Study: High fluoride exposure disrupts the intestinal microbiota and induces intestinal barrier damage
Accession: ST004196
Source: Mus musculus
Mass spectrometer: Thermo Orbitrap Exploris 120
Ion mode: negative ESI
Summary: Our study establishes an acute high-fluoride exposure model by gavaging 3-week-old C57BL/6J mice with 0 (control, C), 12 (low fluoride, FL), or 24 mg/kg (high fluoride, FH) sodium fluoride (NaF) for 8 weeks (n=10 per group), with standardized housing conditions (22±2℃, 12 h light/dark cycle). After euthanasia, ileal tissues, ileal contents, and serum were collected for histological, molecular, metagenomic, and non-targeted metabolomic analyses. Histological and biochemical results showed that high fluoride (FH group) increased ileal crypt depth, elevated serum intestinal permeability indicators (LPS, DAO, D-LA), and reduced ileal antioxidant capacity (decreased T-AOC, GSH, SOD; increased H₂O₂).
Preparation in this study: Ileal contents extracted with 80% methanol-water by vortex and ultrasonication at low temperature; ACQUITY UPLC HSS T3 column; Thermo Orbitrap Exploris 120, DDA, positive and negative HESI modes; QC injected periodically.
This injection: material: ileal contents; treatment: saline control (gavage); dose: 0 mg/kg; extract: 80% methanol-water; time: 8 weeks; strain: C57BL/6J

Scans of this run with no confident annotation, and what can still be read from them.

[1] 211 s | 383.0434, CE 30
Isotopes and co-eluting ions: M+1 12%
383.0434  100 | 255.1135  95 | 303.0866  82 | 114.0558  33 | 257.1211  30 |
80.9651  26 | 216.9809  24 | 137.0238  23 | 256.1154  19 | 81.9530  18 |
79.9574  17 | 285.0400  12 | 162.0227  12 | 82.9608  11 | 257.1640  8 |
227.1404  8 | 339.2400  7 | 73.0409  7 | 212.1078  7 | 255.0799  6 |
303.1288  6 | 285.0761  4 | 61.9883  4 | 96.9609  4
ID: Ion formula probably C16H15O9S-.

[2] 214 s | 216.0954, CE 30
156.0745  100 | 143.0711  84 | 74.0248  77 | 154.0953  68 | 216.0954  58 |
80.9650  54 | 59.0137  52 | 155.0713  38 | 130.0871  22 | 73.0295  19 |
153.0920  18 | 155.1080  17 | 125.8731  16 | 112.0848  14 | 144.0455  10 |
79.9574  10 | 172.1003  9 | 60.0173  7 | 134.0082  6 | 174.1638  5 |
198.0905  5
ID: Ion formula C10H15O5-; adduct and structure open. The selected precursor is its M+1 isotope peak. The spectrum may be mixed.

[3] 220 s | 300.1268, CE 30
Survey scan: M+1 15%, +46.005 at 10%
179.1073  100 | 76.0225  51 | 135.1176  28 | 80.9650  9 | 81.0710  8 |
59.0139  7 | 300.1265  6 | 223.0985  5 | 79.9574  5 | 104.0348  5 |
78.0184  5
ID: Formula candidates: C14H22NO4S- (score 0.88, explains 81%). If right, neutral C14H23NO4S, [M-H]-. Under C14H22NO4S-: main product ions: 179.1073 C11H15O2-, 135.1176 C10H15-, 104.0348 C3H6NO3-, 81.0710 C6H9-, 80.9650 HO3S-, 76.0225 C2H6NS-, 59.0139 C2H3O2-.

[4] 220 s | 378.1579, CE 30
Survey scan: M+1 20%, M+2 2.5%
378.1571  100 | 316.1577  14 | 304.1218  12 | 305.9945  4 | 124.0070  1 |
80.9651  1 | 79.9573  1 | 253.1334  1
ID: Formula candidates: C18H25N3O4P- (score 0.44, explains 63%); C16H28NO7S- (score 0.18, explains 71%).

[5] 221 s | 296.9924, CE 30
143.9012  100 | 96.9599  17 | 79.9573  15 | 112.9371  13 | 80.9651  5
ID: Likely inorganic or metal-containing ion. The spectrum may be mixed.

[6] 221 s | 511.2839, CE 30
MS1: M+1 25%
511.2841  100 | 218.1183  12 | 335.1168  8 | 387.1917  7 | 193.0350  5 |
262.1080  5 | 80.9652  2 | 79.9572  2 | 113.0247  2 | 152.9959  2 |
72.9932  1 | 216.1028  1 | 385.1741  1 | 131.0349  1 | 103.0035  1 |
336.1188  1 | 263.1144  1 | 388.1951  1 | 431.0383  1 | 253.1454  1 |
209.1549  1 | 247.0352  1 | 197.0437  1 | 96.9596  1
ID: No annotation.

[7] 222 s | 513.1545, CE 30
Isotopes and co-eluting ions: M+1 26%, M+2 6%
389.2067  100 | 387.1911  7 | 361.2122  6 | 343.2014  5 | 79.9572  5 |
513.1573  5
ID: Formula candidates: C22H29N2O10S- (score 0.26, explains 85%).

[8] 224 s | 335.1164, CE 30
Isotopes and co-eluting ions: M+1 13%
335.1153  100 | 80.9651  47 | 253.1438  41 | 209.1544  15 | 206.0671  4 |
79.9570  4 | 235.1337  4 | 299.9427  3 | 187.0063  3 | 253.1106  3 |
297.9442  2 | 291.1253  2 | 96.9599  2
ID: Formula candidates: C14H23O7S- (score 0.81, explains 67%). If right, neutral C14H24O7S, [M-H]-. Under C14H23O7S-: fragment formulas: 253.1438 C14H21O4-, 253.1106 C10H21O5S-, 235.1337 C14H19O3-, 209.1544 C13H21O2-, 187.0063 C7H7O4S-, 96.9599 HO4S-, 80.9651 HO3S-.

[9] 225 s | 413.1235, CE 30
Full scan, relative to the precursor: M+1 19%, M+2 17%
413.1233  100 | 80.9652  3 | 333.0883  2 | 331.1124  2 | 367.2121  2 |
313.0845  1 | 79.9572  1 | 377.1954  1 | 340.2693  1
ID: Probably not a sample metabolite as such: magnesium adduct ion, MgC16H25N2O7S-.

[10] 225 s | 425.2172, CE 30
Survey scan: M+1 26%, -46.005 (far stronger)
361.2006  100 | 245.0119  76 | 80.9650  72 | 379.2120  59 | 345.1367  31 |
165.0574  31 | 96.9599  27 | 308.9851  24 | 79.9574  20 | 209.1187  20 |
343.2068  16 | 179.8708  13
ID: Ion formula C22H33O8-; adduct and structure open.

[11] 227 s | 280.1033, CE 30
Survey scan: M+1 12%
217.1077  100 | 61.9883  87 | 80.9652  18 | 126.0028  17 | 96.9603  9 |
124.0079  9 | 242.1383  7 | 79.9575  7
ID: Ion formula probably C11H20NO5S-. The selected precursor is its M+2 isotope peak.

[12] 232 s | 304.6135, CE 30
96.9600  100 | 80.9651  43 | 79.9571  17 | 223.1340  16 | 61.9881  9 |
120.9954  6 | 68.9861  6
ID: Likely inorganic or metal-containing ion.

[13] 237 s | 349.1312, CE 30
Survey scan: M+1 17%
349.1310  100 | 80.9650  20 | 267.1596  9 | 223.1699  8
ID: Ion formula probably C15H23O9-. The selected precursor is its M+2 isotope peak.

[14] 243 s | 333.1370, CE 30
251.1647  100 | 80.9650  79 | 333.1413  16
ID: Formula candidates: C15H25O6S- (score 0.78, explains 83%). If right, neutral C15H26O6S, [M-H]-. Under C15H25O6S-: peaks explained: 251.1647 C15H23O3-, 80.9650 HO3S-.

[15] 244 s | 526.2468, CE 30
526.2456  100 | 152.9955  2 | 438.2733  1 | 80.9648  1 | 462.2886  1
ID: Ion formula probably C26H40NO8S-. This ion alone may not settle the call.
